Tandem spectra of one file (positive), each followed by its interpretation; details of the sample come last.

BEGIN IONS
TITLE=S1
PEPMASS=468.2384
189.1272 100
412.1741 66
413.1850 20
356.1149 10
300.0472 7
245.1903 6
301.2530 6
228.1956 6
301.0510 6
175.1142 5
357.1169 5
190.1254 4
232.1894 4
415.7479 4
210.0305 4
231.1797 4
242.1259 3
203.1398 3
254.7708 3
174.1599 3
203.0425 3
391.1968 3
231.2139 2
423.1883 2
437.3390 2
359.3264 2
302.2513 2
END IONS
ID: Tentative composition C27H34NO6+. A better scan would help confirm this. RT = 9.8 min.
Peak assignments: 412.1741: C23H26NO6+ (C4H8 lost); 245.1903: C17H25O+; 228.1956: C13H26NO2+; 189.1272: C13H17O+

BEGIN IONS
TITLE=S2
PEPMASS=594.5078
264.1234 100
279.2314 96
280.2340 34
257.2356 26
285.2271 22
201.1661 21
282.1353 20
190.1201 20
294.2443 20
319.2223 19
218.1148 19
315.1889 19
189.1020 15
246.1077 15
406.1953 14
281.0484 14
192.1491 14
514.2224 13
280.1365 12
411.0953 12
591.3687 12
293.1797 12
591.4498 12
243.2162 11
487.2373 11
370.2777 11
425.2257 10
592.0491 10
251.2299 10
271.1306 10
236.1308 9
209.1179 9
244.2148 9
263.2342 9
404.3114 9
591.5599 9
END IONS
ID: Tentative composition C36H68NO5+. RT = 9.8 min

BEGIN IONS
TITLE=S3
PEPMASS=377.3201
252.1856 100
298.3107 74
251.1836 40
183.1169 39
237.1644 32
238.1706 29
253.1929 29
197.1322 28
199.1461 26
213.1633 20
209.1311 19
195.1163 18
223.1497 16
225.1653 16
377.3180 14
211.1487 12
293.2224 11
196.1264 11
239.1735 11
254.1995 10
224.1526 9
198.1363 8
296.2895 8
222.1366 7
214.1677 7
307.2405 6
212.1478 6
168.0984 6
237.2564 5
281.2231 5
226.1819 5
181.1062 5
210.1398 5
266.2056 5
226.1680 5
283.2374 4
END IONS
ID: Tentative composition C28H41+. A better scan would help confirm this. RT = 9.8 min

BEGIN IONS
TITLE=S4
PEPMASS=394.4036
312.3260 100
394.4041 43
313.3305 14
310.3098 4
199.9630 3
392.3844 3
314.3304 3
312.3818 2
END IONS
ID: Likely formula C26H51NO ([M+H]+, ion C26H52NO+). A better scan would help confirm this. RT = 9.9 min.
Chance of each structure for C26H51NO [M+H]+: CCCCCCCCCCCCCCCCCCCC(=O)NC1CCCCC1 (in silico), p=0.17; 2-cyclohexyl-N-ethyl-2-hexyldodecanamide, CCCCCCCCCCC(CCCCCC)(C(=O)NCC)C1CCCCC1, p=0.03; not listed, p=0.80
Peak assignments: 394.4041: precursor; 312.3260: C20H42NO+ (C6H10 lost)

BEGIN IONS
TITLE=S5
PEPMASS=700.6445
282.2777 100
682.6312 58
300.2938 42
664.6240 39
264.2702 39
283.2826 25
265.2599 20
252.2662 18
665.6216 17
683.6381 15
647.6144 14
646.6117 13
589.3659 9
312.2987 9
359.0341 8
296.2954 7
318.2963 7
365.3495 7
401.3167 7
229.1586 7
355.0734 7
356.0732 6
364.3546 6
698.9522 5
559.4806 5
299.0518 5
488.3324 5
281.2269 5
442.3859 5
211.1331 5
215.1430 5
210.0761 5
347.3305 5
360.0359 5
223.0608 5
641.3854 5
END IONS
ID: Likely formula C42H85NO6 ([M+H]+, ion C42H86NO6+). A better scan would help confirm this. RT = 9.9 min.
Peak assignments: 682.6312: C42H84NO5+ (H2O lost); 664.6240: C42H82NO4+ (2 H2O lost); 646.6117: C42H80NO3+ (3 H2O lost); 347.3305: C24H43O+; 296.2954: C19H38NO+; 282.2777: C18H36NO+; 281.2269: C21H29+; 229.1586: C16H21O+; 215.1430: C15H19O+; 211.1331: C12H19O3+

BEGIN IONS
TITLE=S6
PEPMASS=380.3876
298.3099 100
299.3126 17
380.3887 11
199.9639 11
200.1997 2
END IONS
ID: Ion formula C25H50NO+; adduct and structure open. A better scan would help confirm this. RT = 9.9 min.
Peak assignments: 380.3887: precursor; 298.3099: C19H40NO+ (C6H10 lost)

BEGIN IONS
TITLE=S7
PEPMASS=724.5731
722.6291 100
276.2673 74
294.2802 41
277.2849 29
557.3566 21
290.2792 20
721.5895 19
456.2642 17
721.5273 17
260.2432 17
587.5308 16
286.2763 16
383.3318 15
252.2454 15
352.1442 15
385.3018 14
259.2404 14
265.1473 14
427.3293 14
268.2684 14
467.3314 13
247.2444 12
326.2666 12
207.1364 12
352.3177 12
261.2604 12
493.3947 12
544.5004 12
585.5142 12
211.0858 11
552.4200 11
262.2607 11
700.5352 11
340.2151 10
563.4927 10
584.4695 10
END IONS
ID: Tentative composition C42H78NO8+. RT = 10.0 min

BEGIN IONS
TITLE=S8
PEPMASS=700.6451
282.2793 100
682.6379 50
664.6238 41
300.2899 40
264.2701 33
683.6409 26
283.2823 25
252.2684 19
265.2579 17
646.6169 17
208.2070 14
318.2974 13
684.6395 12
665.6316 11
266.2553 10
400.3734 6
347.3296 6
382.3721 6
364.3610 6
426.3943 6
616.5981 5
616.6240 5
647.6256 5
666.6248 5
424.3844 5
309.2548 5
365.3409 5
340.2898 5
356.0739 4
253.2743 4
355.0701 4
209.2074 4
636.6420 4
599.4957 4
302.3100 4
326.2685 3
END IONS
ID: Likely formula C42H85NO6 ([M+H]+, ion C42H86NO6+). Likely class: Sphingolipids. RT = 10.0 min.
Peak assignments: 664.6238: C42H82NO4+ (2 H2O lost); 426.3943: C26H52NO3+; 365.3409: C24H45O2+; 347.3296: C24H43O+; 300.2899: C18H38NO2+; 282.2793: C18H36NO+; 252.2684: C17H34N+

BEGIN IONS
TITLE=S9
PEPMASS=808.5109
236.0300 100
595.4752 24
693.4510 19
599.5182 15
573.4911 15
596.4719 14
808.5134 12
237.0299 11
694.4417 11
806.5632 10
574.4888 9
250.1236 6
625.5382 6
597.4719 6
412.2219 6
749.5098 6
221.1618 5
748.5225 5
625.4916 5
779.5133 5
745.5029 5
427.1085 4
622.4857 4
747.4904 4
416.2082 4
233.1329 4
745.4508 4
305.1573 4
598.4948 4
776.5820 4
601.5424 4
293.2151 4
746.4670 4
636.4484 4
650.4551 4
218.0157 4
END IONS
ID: A weak lead: PS 38:6, C44H74NO10P, [M+H]+. RT = 10.0 min.
Peak assignments: 808.5134: precursor; 749.5098: C43H74O8P+ (CHNO2 lost); 694.4417: C38H65NO8P+; 597.4719: C35H65O7+; 573.4911: C40H63NO+•; 416.2082: C23H30NO6+; 250.1236: C17H16NO+; 237.0299: C11H10O4P+; 233.1329: C18H17+

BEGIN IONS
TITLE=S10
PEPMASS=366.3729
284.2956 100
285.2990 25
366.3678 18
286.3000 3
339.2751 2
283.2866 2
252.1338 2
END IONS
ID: Tentatively N-cyclohexyloctadecanamide, CCCCCCCCCCCCCCCCCC(=O)NC1CCCCC1 or a related isomer (C24H47NO, [M+H]+). RT = 10.0 min.
Chance of each structure for C24H47NO [M+H]+: N-cyclohexyloctadecanamide, CCCCCCCCCCCCCCCCCC(=O)NC1CCCCC1, p=0.66; not listed, p=0.34
Peak assignments: 284.2956: C18H38NO+ (C6H10 lost)

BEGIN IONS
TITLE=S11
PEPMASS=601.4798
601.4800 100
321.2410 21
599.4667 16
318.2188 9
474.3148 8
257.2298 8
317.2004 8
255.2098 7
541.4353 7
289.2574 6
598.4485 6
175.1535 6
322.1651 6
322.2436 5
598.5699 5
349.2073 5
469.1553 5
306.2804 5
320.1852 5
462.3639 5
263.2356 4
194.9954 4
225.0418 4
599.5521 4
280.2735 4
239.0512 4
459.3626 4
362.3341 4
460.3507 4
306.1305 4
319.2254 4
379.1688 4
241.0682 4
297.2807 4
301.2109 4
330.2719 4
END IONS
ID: Tentative composition C36H66NaO5+. This ion alone may not settle the call. RT = 10.0 min

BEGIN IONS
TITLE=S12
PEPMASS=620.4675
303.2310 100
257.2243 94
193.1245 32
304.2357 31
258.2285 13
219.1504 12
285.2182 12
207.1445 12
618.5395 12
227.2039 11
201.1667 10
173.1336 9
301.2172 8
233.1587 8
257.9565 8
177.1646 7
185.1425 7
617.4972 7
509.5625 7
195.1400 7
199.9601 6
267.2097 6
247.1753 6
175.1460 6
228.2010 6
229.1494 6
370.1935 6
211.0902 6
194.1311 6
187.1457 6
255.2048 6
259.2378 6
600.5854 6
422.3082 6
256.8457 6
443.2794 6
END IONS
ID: Tentative composition C40H62NO4+. A better scan would help confirm this. RT = 10.1 min

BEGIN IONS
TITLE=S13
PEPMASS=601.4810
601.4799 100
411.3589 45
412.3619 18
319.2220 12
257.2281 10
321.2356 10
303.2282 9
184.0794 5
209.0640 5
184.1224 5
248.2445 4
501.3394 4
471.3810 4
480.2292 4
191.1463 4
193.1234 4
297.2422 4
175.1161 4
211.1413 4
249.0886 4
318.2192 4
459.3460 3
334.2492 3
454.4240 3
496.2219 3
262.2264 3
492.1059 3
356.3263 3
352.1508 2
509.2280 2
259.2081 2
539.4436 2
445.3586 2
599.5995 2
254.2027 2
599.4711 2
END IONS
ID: Tentative composition C36H66NaO5+. This ion alone may not settle the call. RT = 10.1 min

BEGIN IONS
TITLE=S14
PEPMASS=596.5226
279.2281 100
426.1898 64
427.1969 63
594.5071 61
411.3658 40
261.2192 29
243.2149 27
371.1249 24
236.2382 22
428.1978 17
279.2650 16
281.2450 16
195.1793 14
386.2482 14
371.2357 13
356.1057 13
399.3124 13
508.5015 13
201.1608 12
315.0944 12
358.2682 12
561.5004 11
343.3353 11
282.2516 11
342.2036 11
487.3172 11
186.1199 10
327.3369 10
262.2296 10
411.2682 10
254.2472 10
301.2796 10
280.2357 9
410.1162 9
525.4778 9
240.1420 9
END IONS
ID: Tentative composition C36H70NO5+. A better scan would help confirm this. Much of the strong signal is not assigned to this ion. RT = 10.1 min

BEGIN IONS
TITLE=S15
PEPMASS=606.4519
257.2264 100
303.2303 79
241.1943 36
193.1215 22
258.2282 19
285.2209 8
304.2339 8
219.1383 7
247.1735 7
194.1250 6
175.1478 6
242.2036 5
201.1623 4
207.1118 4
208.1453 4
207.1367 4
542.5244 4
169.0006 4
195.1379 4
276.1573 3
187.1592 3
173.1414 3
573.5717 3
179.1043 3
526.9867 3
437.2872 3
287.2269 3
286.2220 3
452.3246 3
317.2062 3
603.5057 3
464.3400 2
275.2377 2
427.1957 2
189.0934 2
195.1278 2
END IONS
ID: Tentative composition C39H60NO4+. A better scan would help confirm this. RT = 10.2 min.
Peak assignments: 303.2303: C20H31O2+; 285.2209: C20H29O+; 257.2264: C19H29+; 241.1943: C18H25+; 219.1383: C14H19O2+; 193.1215: C12H17O2+; 175.1478: C13H19+

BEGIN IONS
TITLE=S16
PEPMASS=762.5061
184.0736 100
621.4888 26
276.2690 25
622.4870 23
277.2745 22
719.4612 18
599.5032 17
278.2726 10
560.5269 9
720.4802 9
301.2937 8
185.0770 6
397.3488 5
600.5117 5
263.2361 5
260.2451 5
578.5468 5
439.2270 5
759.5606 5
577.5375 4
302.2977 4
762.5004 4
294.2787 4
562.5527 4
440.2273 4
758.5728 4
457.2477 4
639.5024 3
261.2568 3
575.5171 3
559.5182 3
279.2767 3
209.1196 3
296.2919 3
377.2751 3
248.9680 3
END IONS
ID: Tentative composition C43H73NO8P+. Likely class: Glycerophospholipids. RT = 10.2 min.
Peak assignments: 762.5004: precursor; 719.4612: C41H68O8P+ (C2H5N lost); 621.4888: C41H65O4+; 599.5032: C39H67O4+; 294.2787: C19H36NO+; 276.2690: C19H34N+; 263.2361: C18H31O+; 184.0736: C5H15NO4P+

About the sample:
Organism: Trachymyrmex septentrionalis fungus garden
Mass spectrometer: maXis
Sample: extract: dichloromethane/methanol; method: C18 reversed phase, ESI, maXis Q-TOF; material: fungus garden
Title: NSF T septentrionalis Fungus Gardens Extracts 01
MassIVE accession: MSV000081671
